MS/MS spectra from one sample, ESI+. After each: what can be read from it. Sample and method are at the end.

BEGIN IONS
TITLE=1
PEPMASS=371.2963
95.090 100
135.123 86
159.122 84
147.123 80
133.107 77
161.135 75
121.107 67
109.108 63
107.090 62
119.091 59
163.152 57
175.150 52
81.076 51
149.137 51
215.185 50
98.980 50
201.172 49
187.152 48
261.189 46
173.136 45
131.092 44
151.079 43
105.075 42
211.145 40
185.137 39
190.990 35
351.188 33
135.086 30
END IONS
The ion is C25H39O2+. Much of the strong signal is not assigned to this ion. Elutes at 420 s.

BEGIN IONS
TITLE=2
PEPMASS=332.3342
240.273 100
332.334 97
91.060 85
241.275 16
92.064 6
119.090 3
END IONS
Tentative composition C23H42N+. This scan alone may not settle the call. Much of the strong signal is not assigned to this ion. Elutes at 421 s.

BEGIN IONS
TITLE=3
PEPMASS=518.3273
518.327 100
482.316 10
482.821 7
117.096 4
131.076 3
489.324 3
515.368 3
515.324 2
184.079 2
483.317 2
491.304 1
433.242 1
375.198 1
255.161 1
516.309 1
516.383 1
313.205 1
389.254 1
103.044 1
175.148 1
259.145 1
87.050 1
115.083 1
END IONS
Tentative composition C26H49NO7P+. This scan alone may not settle the call. Elutes at 423 s.

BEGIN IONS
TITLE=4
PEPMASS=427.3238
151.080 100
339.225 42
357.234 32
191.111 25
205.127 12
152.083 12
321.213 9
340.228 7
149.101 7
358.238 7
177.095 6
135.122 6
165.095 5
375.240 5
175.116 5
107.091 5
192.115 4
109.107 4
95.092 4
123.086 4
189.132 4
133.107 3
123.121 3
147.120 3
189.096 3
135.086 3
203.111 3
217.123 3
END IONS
Likely formula C28H42O3 ([M+H]+, ion C28H43O3+). Much of the strong signal is not assigned to this ion. Elutes at 431 s.

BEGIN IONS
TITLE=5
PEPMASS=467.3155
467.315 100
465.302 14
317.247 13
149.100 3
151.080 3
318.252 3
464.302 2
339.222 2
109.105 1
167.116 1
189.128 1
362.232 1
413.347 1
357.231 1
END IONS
Tentative composition C28H44NaO4+. This scan alone may not settle the call. Elutes at 433 s.

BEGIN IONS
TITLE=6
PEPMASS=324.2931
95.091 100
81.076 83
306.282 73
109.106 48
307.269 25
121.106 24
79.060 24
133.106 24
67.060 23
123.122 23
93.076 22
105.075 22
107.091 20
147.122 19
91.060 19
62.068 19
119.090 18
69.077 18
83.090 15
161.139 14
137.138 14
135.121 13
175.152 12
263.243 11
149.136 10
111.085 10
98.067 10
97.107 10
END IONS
The ion is C20H38NO2+. This scan alone may not settle the call. Much of the strong signal is not assigned to this ion. Elutes at 434 s.

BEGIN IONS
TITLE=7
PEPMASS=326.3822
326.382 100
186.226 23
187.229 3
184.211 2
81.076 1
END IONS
The ion is C22H48N+. This scan alone may not settle the call. Elutes at 439 s.

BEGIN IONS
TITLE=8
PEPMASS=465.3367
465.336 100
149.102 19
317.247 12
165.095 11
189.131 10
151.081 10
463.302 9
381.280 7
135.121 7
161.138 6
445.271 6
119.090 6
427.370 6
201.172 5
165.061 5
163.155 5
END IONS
Tentative composition C29H46NaO3+. This ion alone may not settle the call. Elutes at 440 s.

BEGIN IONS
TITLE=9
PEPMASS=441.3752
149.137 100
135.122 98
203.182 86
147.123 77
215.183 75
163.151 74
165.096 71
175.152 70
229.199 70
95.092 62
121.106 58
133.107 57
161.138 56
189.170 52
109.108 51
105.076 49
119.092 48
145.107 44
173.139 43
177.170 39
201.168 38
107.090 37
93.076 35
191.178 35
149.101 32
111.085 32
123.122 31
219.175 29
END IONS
The ion is C30H49O2+. Much of the strong signal is not assigned to this ion. Elutes at 454 s.

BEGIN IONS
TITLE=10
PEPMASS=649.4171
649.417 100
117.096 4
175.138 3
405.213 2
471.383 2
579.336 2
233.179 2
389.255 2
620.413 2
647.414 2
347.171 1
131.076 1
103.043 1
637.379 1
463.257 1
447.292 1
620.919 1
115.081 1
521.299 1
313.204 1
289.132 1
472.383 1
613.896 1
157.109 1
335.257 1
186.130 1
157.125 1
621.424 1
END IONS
Precursor loses CO to 621.424. Low-mass fragments fit 157.125 C9H17O2+. No formula scored well. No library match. Elutes at 464 s.

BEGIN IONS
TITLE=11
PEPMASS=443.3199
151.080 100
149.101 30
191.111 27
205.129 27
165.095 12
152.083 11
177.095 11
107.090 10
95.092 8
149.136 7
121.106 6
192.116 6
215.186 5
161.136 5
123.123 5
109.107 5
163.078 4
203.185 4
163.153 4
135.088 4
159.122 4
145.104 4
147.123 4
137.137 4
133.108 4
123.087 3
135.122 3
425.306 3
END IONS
Tentative composition C28H43O4+. This scan alone may not settle the call. Much of the strong signal is not assigned to this ion. Elutes at 471 s.

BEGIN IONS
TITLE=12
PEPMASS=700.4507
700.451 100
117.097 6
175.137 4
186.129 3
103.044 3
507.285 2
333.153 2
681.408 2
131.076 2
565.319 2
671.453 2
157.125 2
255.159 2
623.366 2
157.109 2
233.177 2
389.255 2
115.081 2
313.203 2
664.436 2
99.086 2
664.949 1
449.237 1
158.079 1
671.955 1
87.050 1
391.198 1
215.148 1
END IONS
No formula scored well. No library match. Elutes at 473 s.

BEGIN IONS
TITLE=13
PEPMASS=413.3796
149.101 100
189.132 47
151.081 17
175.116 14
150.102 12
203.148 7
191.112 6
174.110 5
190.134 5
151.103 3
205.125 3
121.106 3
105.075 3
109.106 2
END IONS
The ion is C29H49O+. This scan alone may not settle the call. Much of the strong signal is not assigned to this ion. Elutes at 480 s.

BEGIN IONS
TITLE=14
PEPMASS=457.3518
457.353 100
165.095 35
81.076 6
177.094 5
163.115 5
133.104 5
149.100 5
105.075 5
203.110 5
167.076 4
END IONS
Tentative composition C26H49O6+. This scan alone may not settle the call. Elutes at 482 s.

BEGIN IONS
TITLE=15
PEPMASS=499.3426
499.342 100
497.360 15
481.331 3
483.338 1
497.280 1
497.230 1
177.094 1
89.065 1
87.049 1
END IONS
Tentative composition C29H48NaO5+. Elutes at 485 s.

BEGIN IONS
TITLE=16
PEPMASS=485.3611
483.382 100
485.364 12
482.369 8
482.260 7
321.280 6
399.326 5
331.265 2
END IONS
Tentative composition C29H50NaO4+. This ion alone may not settle the call. Much of the strong signal is not assigned to this ion. Elutes at 486 s.

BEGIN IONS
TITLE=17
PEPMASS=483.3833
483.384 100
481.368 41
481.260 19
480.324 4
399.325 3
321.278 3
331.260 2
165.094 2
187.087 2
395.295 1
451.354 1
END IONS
Tentative composition C30H52NaO3+. This scan alone may not settle the call. Elutes at 487 s.

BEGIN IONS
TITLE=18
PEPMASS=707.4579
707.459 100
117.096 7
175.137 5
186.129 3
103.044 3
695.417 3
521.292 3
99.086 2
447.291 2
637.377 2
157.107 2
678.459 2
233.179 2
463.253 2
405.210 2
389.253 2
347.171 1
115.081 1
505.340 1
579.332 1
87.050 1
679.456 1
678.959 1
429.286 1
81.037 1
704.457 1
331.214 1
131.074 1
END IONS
Tentative composition C34H68NaO13+. This scan alone may not settle the call. Elutes at 489 s.

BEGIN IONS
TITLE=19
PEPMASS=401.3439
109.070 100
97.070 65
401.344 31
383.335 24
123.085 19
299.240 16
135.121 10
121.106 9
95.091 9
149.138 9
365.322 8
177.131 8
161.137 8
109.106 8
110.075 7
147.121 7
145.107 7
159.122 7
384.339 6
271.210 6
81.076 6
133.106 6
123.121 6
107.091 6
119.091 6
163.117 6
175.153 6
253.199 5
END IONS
Likely formula C27H44O2 ([M+H]+, ion C27H45O2+). Much of the strong signal is not assigned to this ion. Elutes at 490 s.

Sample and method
Organism: Mus musculus
Instrument: impact
Preparation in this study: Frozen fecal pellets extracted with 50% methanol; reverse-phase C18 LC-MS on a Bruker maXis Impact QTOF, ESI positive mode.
Method: LC-MS C18 positive ESI, maXis Impact
Infection phase: post
Material: feces
Extract: 50% methanol
Health: healthy
Treatment: uninfected control
Time: day 21 post-infection
Latitude and longitude as deposited: 32.84 N, 117.26 W
